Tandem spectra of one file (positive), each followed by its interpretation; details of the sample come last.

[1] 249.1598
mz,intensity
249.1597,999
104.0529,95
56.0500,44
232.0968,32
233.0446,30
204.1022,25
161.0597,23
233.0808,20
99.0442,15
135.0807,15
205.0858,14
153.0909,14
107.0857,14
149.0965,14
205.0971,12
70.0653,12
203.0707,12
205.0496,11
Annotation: Tentative composition C14H21N2O2+. A better scan would help confirm this. Observed at 2.3 min.
Peak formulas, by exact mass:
  56.0500 = C3H6N+
  70.0653 = C4H8N+
  99.0442 = C5H7O2+
  107.0857 = C8H11+
  135.0807 = C9H11O+
  149.0965 = C10H13O+
  153.0909 = C9H13O2+ loss of C5H8N2
  161.0597 = C10H9O2+ loss of C4H12N2
  204.1022 = C12H14NO2+ loss of C2H7N
  205.0971 = C11H13N2O2+ loss of C3H8
  249.1597 = precursor

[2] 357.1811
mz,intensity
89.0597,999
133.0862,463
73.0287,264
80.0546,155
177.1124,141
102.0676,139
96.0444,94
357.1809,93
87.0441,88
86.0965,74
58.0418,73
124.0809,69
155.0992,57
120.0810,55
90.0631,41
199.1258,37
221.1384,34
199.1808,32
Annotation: Candidate ion formulas, none certain: C20H25N2O4+ (score 0.74, explains 75%). The first would be C20H24N2O4 as [M+H]+. Assuming C20H25N2O4+: peaks explained: 120.0810 C8H10N+, 96.0444 C5H6NO+, 87.0441 C4H7O2+, 86.0965 C5H12N+, 73.0287 C3H5O2+. Observed at 2.8 min.

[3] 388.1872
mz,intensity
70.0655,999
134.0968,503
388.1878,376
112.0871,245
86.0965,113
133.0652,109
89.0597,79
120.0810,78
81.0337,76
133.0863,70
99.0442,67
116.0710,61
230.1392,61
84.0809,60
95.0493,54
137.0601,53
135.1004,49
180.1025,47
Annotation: Tentative composition C20H26N3O5+. Observed at 3.1 min.
Peak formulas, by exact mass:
  70.0655 = C4H8N+
  81.0337 = C5H5O+
  84.0809 = C5H10N+
  86.0965 = C5H12N+
  95.0493 = C6H7O+
  99.0442 = C5H7O2+
  112.0871 = C5H10N3+
  116.0710 = C5H10NO2+
  120.0810 = C8H10N+
  133.0652 = C9H9O+
  134.0968 = C9H12N+
  137.0601 = C8H9O2+
  180.1025 = C10H14NO2+
  230.1392 = C11H20NO4+
  388.1878 = precursor

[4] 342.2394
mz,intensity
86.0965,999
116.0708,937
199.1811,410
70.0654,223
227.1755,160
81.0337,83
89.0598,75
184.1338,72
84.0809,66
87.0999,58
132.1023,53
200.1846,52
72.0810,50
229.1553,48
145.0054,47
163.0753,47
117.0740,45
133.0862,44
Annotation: [M+H]+ of C17H31N3O4; a weak lead is Ile-Ile-Pro, CCC(C)C(N)C(=O)NC(C(=O)N1CCCC1C(=O)O)C(C)CC or something close to it. Likely class: Carboxylic acids and derivatives. Observed at 2.4 min.
Peak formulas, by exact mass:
  70.0654 = C4H8N+
  72.0810 = C4H10N+
  81.0337 = C5H5O+
  84.0809 = C5H10N+
  86.0965 = C5H12N+
  116.0708 = C5H10NO2+
  132.1023 = C6H14NO2+
  163.0753 = C10H11O2+
  184.1338 = C10H18NO2+
  199.1811 = C11H23N2O+
  227.1755 = C12H23N2O2+
  229.1553 = C11H21N2O3+
Ranked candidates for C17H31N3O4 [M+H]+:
  Ile-Ile-Pro, CCC(C)C(N)C(=O)NC(C(=O)N1CCCC1C(=O)O)C(C)CC 0.25
  Ile-Leu-Pro, CCC(C)C(N)C(=O)NC(CC(C)C)C(=O)N1CCCC1C(=O)O 0.08
  Leu-Ile-Pro, CCC(C)C(NC(=O)C(N)CC(C)C)C(=O)N1CCCC1C(=O)O 0.05
  Leu-Leu-Pro, CC(C)CC(N)C(=O)NC(CC(C)C)C(=O)N1CCCC1C(=O)O 0.05
  not listed 0.57

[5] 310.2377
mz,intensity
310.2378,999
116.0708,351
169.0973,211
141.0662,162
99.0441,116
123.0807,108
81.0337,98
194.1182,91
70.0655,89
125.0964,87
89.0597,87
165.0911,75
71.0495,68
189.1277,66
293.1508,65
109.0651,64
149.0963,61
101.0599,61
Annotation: Tentative composition C18H32NO3+. Observed at 2.7 min.
Peak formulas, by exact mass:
  70.0655 = C4H8N+
  71.0495 = C4H7O+
  81.0337 = C5H5O+
  99.0441 = C5H7O2+
  101.0599 = C5H9O2+
  109.0651 = C7H9O+
  116.0708 = C5H10NO2+
  123.0807 = C8H11O+
  125.0964 = C8H13O+
  149.0963 = C10H13O+
  165.0911 = C10H13O2+
  194.1182 = C11H16NO2+
  310.2378 = precursor

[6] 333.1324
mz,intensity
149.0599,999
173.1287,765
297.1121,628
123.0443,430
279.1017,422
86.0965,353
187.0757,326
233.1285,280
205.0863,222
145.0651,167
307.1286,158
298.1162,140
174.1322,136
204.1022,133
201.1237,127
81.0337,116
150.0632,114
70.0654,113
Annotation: Precursor loses 2 H2O to 297.1121, 3 H2O to 279.1017, C6H10O4 to 187.0757. Low-mass fragments fit 173.1287 C8H17N2O2+, 123.0443 C7H7O2+, 86.0965 C5H12N+, 81.0337 C5H5O+, 70.0654 C4H8N+. Commonly read as 86.0965 (leucine or isoleucine immonium), though other structures fit. Observed at 2.6 min.

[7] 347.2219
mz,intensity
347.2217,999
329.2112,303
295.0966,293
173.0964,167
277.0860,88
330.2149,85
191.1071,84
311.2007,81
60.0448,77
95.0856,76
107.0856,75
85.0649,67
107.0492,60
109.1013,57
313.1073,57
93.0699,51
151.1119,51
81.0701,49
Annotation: Ion C21H31O4+, likely [M+H]+ of C21H30O4; structure open. Observed at 3.3 min.
Peak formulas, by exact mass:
  81.0701 = C6H9+
  85.0649 = C5H9O+
  93.0699 = C7H9+
  95.0856 = C7H11+
  107.0492 = C7H7O+
  107.0856 = C8H11+
  109.1013 = C8H13+
  151.1119 = C10H15O+
  173.0964 = C12H13O+
  191.1071 = C12H15O2+
  311.2007 = C21H27O2+ loss of 2 H2O
  329.2112 = C21H29O3+ loss of H2O
  347.2217 = precursor
Ranked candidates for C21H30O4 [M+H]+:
  CC(=O)C1CCC2C3=CC(=O)C4CC(O)C(O)CC4(C)C3CCC12C 0.36
  CC(=O)C1CCC2C3CC(O)C4=CC(=O)CCC4(C)C3(O)CCC12C 0.13
  CC(=O)C1CCC2C3CC(O)C4=CC(=O)CC(O)C4(C)C3CCC12C 0.06
  21-hydroxy-5beta-pregnane-3,11,20-trione, CC12CC(=O)C3C(CCC4CC(=O)CCC43C)C1CCC2C(=O)CO 0.03
  not listed 0.42

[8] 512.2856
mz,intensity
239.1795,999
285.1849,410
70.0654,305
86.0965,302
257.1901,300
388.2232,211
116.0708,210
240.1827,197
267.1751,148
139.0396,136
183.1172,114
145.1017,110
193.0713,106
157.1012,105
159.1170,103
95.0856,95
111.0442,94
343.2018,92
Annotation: Tentative composition C26H42NO9+. Observed at 2.8 min.
Peak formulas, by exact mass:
  95.0856 = C7H11+
  111.0442 = C6H7O2+
  139.0396 = C7H7O3+
  145.1017 = C11H13+
  157.1012 = C12H13+
  159.1170 = C12H15+
  183.1172 = C14H15+
  193.0713 = C7H13O6+
  239.1795 = C18H23+
  257.1901 = C18H25O+
  267.1751 = C19H23O+
  285.1849 = C19H25O2+

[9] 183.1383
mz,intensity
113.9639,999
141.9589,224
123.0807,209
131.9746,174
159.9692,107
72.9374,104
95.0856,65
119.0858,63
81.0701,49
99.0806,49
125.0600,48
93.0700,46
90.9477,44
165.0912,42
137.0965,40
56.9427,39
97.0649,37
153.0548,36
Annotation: Composition C11H19O2+; not identified further. A better scan would help confirm this. Some main peaks are unassigned, so the spectrum may be mixed. Observed at 3.0 min.

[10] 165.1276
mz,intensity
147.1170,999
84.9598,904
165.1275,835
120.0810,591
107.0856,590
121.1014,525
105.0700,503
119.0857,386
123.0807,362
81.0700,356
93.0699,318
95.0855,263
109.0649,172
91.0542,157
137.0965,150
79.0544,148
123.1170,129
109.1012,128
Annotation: Precursor loses H2O to 147.1170, C3H6 to 123.0807, C2H6O to 119.0857, C4H8 to 109.0649. Low-mass fragments fit 147.1170 C11H15+, 137.0965 C9H13O+, 123.1170 C9H15+, 123.0807 C8H11O+, 121.1014 C9H13+, 120.0810 C8H10N+, 119.0857 C9H11+, 109.1012 C8H13+, 109.0649 C7H9O+, 107.0856 C8H11+, 105.0700 C8H9+, 95.0855 C7H11+, 93.0699 C7H9+, 91.0542 C7H7+, 81.0700 C6H9+, 79.0544 C6H7+. Commonly read as 120.0810 (phenylalanine immonium), 91.0542 (benzyl or tropylium), though other structures fit. Observed at 3.0 min.

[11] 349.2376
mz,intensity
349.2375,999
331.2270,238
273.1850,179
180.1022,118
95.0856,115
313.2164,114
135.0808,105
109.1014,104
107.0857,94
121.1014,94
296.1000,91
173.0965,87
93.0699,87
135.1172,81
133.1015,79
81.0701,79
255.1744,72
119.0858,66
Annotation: Ion C21H33O4+, likely [M+H]+ of C21H32O4; structure open. Observed at 3.0 min.
Peak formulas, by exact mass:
  81.0701 = C6H9+
  93.0699 = C7H9+
  95.0856 = C7H11+
  107.0857 = C8H11+
  109.1014 = C8H13+
  119.0858 = C9H11+
  121.1014 = C9H13+
  133.1015 = C10H13+
  135.0808 = C9H11O+
  135.1172 = C10H15+
  173.0965 = C12H13O+
  255.1744 = C18H23O+ loss of C3H10O3
  273.1850 = C18H25O2+ loss of C3H8O2
  313.2164 = C21H29O2+ loss of 2 H2O
  331.2270 = C21H31O3+ loss of H2O
  349.2375 = precursor
Ranked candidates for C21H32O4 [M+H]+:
  Alfadolone, CC12CC(=O)C3C(CCC4CC(O)CCC43C)C1CCC2C(=O)CO 0.44
  CC(O)C1CCC2C3=CC(=O)C4CC(O)C(O)CC4(C)C3CCC21C 0.16
  CC(=O)C1(O)CCC2C3CCC4CC(O)CCC4(C)C3C(=O)CC21C 0.06
  not listed 0.34

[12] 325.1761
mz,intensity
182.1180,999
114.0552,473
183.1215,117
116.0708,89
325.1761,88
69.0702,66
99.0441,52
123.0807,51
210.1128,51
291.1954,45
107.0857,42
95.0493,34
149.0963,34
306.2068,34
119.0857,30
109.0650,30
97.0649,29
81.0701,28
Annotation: Tentative composition C16H25N2O5+. This ion alone may not settle the call. Observed at 3.3 min.
Peak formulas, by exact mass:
  69.0702 = C5H9+
  99.0441 = C5H7O2+
  107.0857 = C8H11+
  114.0552 = C5H8NO2+
  116.0708 = C5H10NO2+
  123.0807 = C8H11O+
  182.1180 = C10H16NO2+
  210.1128 = C11H16NO3+
  325.1761 = precursor

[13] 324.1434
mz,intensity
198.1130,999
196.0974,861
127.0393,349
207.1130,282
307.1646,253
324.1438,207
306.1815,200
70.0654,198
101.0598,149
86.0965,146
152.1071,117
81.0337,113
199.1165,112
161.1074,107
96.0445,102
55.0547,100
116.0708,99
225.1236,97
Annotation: Ion C16H22NO6+, likely [M+H]+ of C16H21NO6; structure open. Observed at 2.3 min.
Peak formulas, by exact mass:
  55.0547 = C4H7+
  70.0654 = C4H8N+
  81.0337 = C5H5O+
  86.0965 = C5H12N+
  96.0445 = C5H6NO+
  101.0598 = C5H9O2+
  116.0708 = C5H10NO2+
  127.0393 = C6H7O3+
  152.1071 = C9H14NO+
  196.0974 = C10H14NO3+
  198.1130 = C10H16NO3+
  324.1438 = precursor

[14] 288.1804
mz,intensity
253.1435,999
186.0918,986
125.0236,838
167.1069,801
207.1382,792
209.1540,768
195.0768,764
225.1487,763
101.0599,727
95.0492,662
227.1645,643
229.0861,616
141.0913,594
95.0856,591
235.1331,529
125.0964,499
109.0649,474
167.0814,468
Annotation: Tentative composition C14H26NO5+. Observed at 2.8 min.
Peak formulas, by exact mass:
  95.0492 = C6H7O+
  95.0856 = C7H11+
  101.0599 = C5H9O2+
  109.0649 = C7H9O+
  125.0236 = C6H5O3+
  125.0964 = C8H13O+
  141.0913 = C8H13O2+
  167.1069 = C10H15O2+
  186.0918 = C12H12NO+
  207.1382 = C13H19O2+ loss of CH7NO3
  209.1540 = C13H21O2+ loss of CH5NO3
  225.1487 = C13H21O3+ loss of CH5NO2
  227.1645 = C13H23O3+ loss of CH3NO2
  235.1331 = C14H19O3+ loss of 2 H2O + NH3
  253.1435 = C14H21O4+ loss of H2O + NH3

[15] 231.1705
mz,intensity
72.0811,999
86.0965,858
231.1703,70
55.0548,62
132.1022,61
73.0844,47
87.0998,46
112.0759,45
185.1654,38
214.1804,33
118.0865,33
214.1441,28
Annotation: Ion C11H23N2O3+, likely [M+H]+ of C11H22N2O3; structure open. Likely class: Carboxylic acids and derivatives. Observed at 2.5 min.
Peak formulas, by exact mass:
  55.0548 = C4H7+
  72.0811 = C4H10N+
  86.0965 = C5H12N+
  112.0759 = C6H10NO+
  132.1022 = C6H14NO2+ loss of C5H9NO
  231.1703 = precursor
Ranked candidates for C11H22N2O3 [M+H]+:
  Valylleucine, CC(C)CC(NC(=O)C(N)C(C)C)C(=O)O 0.17
  ValylIsoleucine, CCC(C)C(NC(=O)C(N)C(C)C)C(=O)O 0.11
  not listed 0.72

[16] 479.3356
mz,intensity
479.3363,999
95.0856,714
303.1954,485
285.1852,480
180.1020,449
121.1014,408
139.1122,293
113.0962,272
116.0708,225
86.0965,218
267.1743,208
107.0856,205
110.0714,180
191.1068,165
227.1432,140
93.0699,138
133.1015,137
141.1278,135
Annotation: Low-mass fragments fit 141.1278 C9H17O+, 139.1122 C9H15O+, 133.1015 C10H13+, 121.1014 C9H13+, 116.0708 C5H10NO2+, 113.0962 C7H13O+, 110.0714 C5H8N3+, 107.0856 C8H11+, 95.0856 C7H11+, 93.0699 C7H9+, 86.0965 C5H12N+. Commonly read as 110.0714 (histidine immonium), 86.0965 (leucine or isoleucine immonium), though other structures fit. Observed at 3.2 min.

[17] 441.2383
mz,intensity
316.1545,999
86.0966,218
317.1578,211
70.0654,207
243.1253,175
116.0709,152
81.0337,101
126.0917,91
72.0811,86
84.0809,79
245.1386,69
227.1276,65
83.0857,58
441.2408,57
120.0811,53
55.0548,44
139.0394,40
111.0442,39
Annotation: Candidate ion formulas, none certain: C25H33N2O5+ (score 0.80, explains 93%). Assuming C25H33N2O5+: main product ions: 316.1545 C18H22NO4+, 245.1386 C12H21O5+, 227.1276 C12H19O4+, 139.0394 C7H7O3+, 126.0917 C7H12NO+, 120.0811 C8H10N+, 116.0709 C5H10NO2+, 86.0966 C5H12N+, 84.0809 C5H10N+, 83.0857 C6H11+, 81.0337 C5H5O+, 72.0811 C4H10N+, 70.0654 C4H8N+, 55.0548 C4H7+. Observed at 2.7 min.

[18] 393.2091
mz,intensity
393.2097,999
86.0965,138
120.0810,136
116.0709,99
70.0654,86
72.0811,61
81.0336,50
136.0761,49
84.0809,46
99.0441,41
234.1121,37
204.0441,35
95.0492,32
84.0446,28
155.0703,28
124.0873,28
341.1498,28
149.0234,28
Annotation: Candidate ion formulas, none certain: C14H29N6O7+ (score 0.55, explains 85%). The first would be C14H28N6O7 as [M+H]+. Assuming C14H29N6O7+: peaks explained: 155.0703 C8H11O3+, 149.0234 C8H5O3+, 136.0761 C8H10NO+, 124.0873 C6H10N3+, 120.0810 C8H10N+, 116.0709 C5H10NO2+, 99.0441 C5H7O2+, 95.0492 C6H7O+, 86.0965 C5H12N+, 84.0809 C5H10N+, 84.0446 C4H6NO+, 81.0336 C5H5O+, 72.0811 C4H10N+, 70.0654 C4H8N+. Observed at 2.4 min.

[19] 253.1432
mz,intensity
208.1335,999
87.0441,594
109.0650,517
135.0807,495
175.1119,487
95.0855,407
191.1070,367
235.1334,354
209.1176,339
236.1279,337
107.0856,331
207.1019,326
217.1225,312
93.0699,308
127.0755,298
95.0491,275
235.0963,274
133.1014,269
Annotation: Tentative composition C14H21O4+. Observed at 2.9 min.
Peak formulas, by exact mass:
  87.0441 = C4H7O2+
  93.0699 = C7H9+
  95.0491 = C6H7O+
  95.0855 = C7H11+
  107.0856 = C8H11+
  109.0650 = C7H9O+
  127.0755 = C7H11O2+
  133.1014 = C10H13+
  135.0807 = C9H11O+
  175.1119 = C12H15O+ loss of C2H6O3
  191.1070 = C12H15O2+ loss of C2H6O2
  207.1019 = C12H15O3+ loss of C2H6O
  209.1176 = C12H17O3+ loss of C2H4O
  217.1225 = C14H17O2+ loss of 2 H2O
  235.1334 = C14H19O3+ loss of H2O

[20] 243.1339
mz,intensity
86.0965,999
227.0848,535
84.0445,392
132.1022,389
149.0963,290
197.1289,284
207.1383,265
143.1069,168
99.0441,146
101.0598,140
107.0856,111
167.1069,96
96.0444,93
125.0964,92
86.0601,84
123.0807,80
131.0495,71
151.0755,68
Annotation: Ion C11H19N2O4+, likely [M+H]+ of C11H18N2O4; structure open. Likely class: Carboxylic acids and derivatives. Observed at 2.3 min.
Peak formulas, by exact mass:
  84.0445 = C4H6NO+
  86.0601 = C4H8NO+
  86.0965 = C5H12N+
  96.0444 = C5H6NO+
  99.0441 = C5H7O2+
  101.0598 = C5H9O2+
  107.0856 = C8H11+
  123.0807 = C8H11O+
  125.0964 = C8H13O+
  131.0495 = C9H7O+
  132.1022 = C6H14NO2+
  143.1069 = C8H15O2+
  149.0963 = C10H13O+ loss of CH6N2O3
  151.0755 = C9H11O2+ loss of C2H8N2O2
  167.1069 = C10H15O2+ loss of CH4N2O2
  197.1289 = C10H17N2O2+ loss of CH2O2
Ranked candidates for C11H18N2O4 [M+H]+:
  Pyroglutamylleucine, CC(C)CC(NC(=O)C1CCC(=O)N1)C(=O)O 0.13
  CC(C)CC1NC(=O)C(CCC(=O)O)NC1=O 0.03
  not listed 0.84

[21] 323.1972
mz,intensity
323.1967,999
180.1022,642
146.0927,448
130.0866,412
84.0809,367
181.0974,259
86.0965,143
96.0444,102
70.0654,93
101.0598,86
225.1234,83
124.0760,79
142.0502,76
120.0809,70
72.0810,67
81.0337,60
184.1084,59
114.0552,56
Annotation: Tentative composition C17H27N2O4+. Observed at 2.5 min.
Peak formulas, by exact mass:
  70.0654 = C4H8N+
  72.0810 = C4H10N+
  81.0337 = C5H5O+
  84.0809 = C5H10N+
  86.0965 = C5H12N+
  96.0444 = C5H6NO+
  101.0598 = C5H9O2+
  114.0552 = C5H8NO2+
  120.0809 = C8H10N+
  124.0760 = C7H10NO+
  130.0866 = C6H12NO2+
  142.0502 = C6H8NO3+
  180.1022 = C10H14NO2+
  181.0974 = C9H13N2O2+
  225.1234 = C11H17N2O3+ loss of C6H10O
  323.1967 = precursor

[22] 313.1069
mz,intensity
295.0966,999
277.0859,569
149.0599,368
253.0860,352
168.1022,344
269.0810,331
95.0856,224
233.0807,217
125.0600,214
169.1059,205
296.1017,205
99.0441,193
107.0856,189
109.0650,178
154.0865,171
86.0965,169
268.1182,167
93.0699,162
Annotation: Precursor loses H2O to 295.0966, 2 H2O to 277.0859, C2H4O2 to 253.0860. Low-mass fragments fit 154.0865 C8H12NO2+, 125.0600 C7H9O2+, 109.0650 C7H9O+, 107.0856 C8H11+, 99.0441 C5H7O2+, 95.0856 C7H11+, 93.0699 C7H9+, 86.0965 C5H12N+. Commonly read as 86.0965 (leucine or isoleucine immonium), though other structures fit. Candidate ion formulas, none certain: C10H21N2O7S+ (score 0.09, explains 82%). Observed at 3.0 min.

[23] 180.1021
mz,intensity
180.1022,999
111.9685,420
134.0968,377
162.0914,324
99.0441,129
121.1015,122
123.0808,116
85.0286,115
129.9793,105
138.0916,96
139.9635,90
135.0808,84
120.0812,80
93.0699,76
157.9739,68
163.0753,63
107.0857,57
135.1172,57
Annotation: Ion C10H14NO2+, likely [M+H]+ of C10H13NO2; structure open. Observed at 3.3 min.
Peak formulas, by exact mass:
  85.0286 = C4H5O2+ loss of C6H9N
  93.0699 = C7H9+ loss of C3H5NO2
  99.0441 = C5H7O2+ loss of C5H7N
  107.0857 = C8H11+ loss of C2H3NO2
  120.0812 = C8H10N+ loss of C2H4O2
  121.1015 = C9H13+ loss of CHNO2
  123.0808 = C8H11O+ loss of C2H3NO
  134.0968 = C9H12N+ loss of CH2O2
  135.0808 = C9H11O+ loss of CH3NO
  138.0916 = C8H12NO+ loss of C2H2O
  162.0914 = C10H12NO+ loss of H2O
  163.0753 = C10H11O2+ loss of NH3
  180.1022 = precursor

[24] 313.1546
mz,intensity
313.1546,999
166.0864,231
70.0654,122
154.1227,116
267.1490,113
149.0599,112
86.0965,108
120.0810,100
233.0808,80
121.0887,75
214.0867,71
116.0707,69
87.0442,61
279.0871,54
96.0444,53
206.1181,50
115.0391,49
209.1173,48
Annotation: [M+H]+ of C18H20N2O3; a weak lead is Phe-Phe, NC(Cc1ccccc1)C(=O)NC(Cc1ccccc1)C(=O)O or something close to it. Observed at 2.5 min.
Peak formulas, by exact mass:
  70.0654 = C4H8N+
  86.0965 = C5H12N+
  87.0442 = C4H7O2+
  96.0444 = C5H6NO+
  115.0391 = C5H7O3+
  116.0707 = C5H10NO2+
  120.0810 = C8H10N+
  121.0887 = C8H11N+•
  149.0599 = C9H9O2+
  154.1227 = C9H16NO+
  166.0864 = C9H12NO2+
  206.1181 = C12H16NO2+
  209.1173 = C12H17O3+
  214.0867 = C13H12NO2+ loss of C5H9NO
  267.1490 = C17H19N2O+ loss of CH2O2
  313.1546 = precursor
Ranked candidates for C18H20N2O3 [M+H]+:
  Phe-Phe, NC(Cc1ccccc1)C(=O)NC(Cc1ccccc1)C(=O)O 0.63
  not listed 0.37

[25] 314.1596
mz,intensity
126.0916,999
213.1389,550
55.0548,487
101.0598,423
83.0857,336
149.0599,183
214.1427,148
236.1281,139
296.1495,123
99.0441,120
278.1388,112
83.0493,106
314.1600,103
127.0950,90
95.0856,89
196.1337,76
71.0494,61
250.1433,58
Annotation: Ion C15H24NO6+, likely [M+H]+ of C15H23NO6; structure open. Observed at 3.1 min.
Peak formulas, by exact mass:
  55.0548 = C4H7+
  71.0494 = C4H7O+
  83.0493 = C5H7O+
  83.0857 = C6H11+
  95.0856 = C7H11+
  99.0441 = C5H7O2+
  101.0598 = C5H9O2+
  126.0916 = C7H12NO+
  149.0599 = C9H9O2+
  196.1337 = C11H18NO2+
  236.1281 = C13H18NO3+ loss of C2H6O3
  250.1433 = C14H20NO3+ loss of CH2O2 + H2O
  278.1388 = C15H20NO4+ loss of 2 H2O
  296.1495 = C15H22NO5+ loss of H2O
  314.1600 = precursor

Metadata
Species: Homo sapiens
Mass spectrometer: Q Exactive
Study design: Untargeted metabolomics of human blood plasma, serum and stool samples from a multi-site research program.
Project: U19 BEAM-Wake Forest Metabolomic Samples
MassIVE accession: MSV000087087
